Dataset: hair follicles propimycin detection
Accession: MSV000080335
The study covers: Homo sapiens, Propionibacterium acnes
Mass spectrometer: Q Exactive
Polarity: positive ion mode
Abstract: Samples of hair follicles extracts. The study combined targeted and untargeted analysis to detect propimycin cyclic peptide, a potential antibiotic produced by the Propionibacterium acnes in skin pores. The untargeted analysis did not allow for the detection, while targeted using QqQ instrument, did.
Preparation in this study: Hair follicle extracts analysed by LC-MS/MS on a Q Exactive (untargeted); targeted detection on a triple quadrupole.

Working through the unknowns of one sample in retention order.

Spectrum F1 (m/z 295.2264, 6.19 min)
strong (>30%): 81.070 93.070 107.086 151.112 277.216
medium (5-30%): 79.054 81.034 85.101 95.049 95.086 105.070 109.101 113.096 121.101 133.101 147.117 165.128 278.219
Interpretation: A weak lead: FA 18:3;O, C18H30O3, [M+H]+.
Peaks: 79.054 C6H7+; 81.034 C5H5O+; 81.070 C6H9+; 85.101 C6H13+; 93.070 C7H9+; 95.049 C6H7O+; 95.086 C7H11+; 105.070 C8H9+; 107.086 C8H11+; 109.101 C8H13+; 113.096 C7H13O+; 133.101 C10H13+; 147.117 C11H15+; 151.112 C10H15O+; 165.128 C11H17O+; 277.216 C18H29O2+ (H2O lost)

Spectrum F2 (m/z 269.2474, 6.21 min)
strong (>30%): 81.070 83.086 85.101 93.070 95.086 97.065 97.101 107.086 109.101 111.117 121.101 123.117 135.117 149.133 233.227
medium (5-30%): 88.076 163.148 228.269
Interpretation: Ion C17H33O2+, likely [M+H]+ of C17H32O2; structure open.
Peaks: 81.070 C6H9+; 83.086 C6H11+; 85.101 C6H13+; 93.070 C7H9+; 95.086 C7H11+; 97.065 C6H9O+; 97.101 C7H13+; 107.086 C8H11+; 109.101 C8H13+; 111.117 C8H15+; 233.227 C17H29+ (2 H2O lost)

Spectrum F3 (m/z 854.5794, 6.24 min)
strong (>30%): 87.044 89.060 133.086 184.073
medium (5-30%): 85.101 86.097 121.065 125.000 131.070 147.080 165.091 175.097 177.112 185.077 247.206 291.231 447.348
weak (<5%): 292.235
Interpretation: Low-mass fragments fit 89.060 C4H9O2+, 87.044 C4H7O2+, 86.097 C5H12N+, 85.101 C6H13+. Often a marker: 89.060 (polyethylene glycol unit); isomers are possible.

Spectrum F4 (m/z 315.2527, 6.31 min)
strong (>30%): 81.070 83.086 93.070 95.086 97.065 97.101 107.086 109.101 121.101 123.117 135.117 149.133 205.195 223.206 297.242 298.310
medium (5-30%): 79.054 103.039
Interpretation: Ion C18H35O4+, likely [M+H]+ of C18H34O4; structure open.
Peaks: 79.054 C6H7+; 81.070 C6H9+; 83.086 C6H11+; 93.070 C7H9+; 95.086 C7H11+; 97.065 C6H9O+; 97.101 C7H13+; 103.039 C4H7O3+; 107.086 C8H11+; 109.101 C8H13+; 149.133 C11H17+; 205.195 C15H25+; 223.206 C15H27O+ (C3H8O3 lost); 297.242 C18H33O3+ (H2O lost)

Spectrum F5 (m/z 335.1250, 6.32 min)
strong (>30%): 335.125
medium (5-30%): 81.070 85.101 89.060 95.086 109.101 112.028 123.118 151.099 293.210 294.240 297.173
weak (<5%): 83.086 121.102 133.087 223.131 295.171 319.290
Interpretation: Ion formula probably C19H20NaO4+.

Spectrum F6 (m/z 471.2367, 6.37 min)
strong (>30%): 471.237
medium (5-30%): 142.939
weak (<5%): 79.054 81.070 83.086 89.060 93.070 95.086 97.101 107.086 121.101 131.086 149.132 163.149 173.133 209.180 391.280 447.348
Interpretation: Precursor loses SO3 to 391.280. Low-mass fragments fit 173.133 C13H17+, 163.149 C12H19+, 149.132 C11H17+, 131.086 C10H11+, 107.086 C8H11+, 97.101 C7H13+, 95.086 C7H11+, 93.070 C7H9+, 89.060 C4H9O2+, 83.086 C6H11+, 81.070 C6H9+, 79.054 C6H7+.

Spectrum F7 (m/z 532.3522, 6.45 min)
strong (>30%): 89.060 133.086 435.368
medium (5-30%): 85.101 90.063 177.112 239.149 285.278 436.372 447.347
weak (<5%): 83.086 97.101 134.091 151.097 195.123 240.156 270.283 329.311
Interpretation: Tentatively CCCCCCCCCCCCCCOCCOCCOCCOCCOCCOS(=O)(=O)O or a related isomer (C24H50O9S, [M+NH4]+).
Ranked candidates for C24H50O9S [M+NH4]+: 0.59 CCCCCCCCCCCCCCOCCOCCOCCOCCOCCOS(=O)(=O)O; 0.41 not listed
Peaks: 83.086 C6H11+; 85.101 C6H13+; 89.060 C4H9O2+; 97.101 C7H13+; 133.086 C6H13O3+; 151.097 C6H15O4+; 177.112 C8H17O4+; 195.123 C8H19O5+; 239.149 C10H23O6+; 285.278 C18H37O2+; 435.368 C24H51O6+ (H3NO3S lost)

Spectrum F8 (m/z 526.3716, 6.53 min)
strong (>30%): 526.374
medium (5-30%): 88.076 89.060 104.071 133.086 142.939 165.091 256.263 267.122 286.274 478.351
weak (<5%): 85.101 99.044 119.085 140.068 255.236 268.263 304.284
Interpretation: Low-mass fragments fit 119.085 C9H11+, 104.071 C4H10NO2+, 89.060 C4H9O2+, 88.076 C4H10NO+, 85.101 C6H13+. Often a marker: 89.060 (polyethylene glycol unit); isomers are possible.

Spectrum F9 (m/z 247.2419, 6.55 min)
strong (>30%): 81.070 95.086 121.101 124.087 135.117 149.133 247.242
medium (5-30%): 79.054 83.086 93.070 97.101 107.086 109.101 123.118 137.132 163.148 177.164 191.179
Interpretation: Composition C18H31+; not identified further.
Peaks: 79.054 C6H7+; 81.070 C6H9+; 83.086 C6H11+; 93.070 C7H9+; 95.086 C7H11+; 97.101 C7H13+; 107.086 C8H11+; 109.101 C8H13+; 137.132 C10H17+; 149.133 C11H17+ (C7H14 lost); 163.148 C12H19+ (C6H12 lost); 177.164 C13H21+ (C5H10 lost); 191.179 C14H23+ (C4H8 lost); 247.242 C18H31+ precursor

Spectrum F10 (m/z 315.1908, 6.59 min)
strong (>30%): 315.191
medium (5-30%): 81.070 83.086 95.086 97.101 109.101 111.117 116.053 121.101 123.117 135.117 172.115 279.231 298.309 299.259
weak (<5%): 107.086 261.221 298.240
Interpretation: Low-mass fragments fit 111.117 C8H15+, 109.101 C8H13+, 107.086 C8H11+, 97.101 C7H13+, 95.086 C7H11+, 83.086 C6H11+, 81.070 C6H9+.

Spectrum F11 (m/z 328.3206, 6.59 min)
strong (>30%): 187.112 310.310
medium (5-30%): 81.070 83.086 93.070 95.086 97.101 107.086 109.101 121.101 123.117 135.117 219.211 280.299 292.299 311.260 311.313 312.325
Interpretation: Ion C20H42NO2+, likely [M+H]+ of C20H41NO2; structure open.
Peaks: 81.070 C6H9+; 83.086 C6H11+; 93.070 C7H9+; 95.086 C7H11+; 97.101 C7H13+; 107.086 C8H11+; 109.101 C8H13+; 280.299 C19H38N+ (CH4O2 lost); 292.299 C20H38N+ (2 H2O lost); 310.310 C20H40NO+ (H2O lost)

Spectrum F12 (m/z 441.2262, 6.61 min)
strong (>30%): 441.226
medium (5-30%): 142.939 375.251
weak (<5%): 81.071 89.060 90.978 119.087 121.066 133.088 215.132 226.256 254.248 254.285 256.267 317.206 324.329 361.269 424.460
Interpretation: Precursor loses SO3 to 361.269. Low-mass fragments fit 89.060 C4H9O2+.

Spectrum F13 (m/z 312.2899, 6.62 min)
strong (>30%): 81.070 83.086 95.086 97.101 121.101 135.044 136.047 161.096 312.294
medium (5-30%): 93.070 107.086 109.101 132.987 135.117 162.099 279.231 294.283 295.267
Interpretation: Low-mass fragments fit 109.101 C8H13+, 107.086 C8H11+, 97.101 C7H13+, 95.086 C7H11+, 93.070 C7H9+, 83.086 C6H11+, 81.070 C6H9+.

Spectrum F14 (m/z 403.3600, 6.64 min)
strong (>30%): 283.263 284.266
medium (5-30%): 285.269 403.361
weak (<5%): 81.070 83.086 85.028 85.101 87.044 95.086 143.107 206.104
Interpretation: Tentatively 2-hexadecanoyloxyethyl-bis(2-hydroxyethyl)-methylazanium, CCCCCCCCCCCCCCCC(=O)OCC[N+](C)(CCO)CCO or a related isomer (C23H48NO4, [M]+). What was isolated is the M+1 isotope of that ion.

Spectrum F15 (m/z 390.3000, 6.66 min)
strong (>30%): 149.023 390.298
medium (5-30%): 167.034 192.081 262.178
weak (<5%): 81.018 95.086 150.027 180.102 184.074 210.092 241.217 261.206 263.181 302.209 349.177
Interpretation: Ion formula probably C22H41NNaO3+. This ion alone may not settle the call.
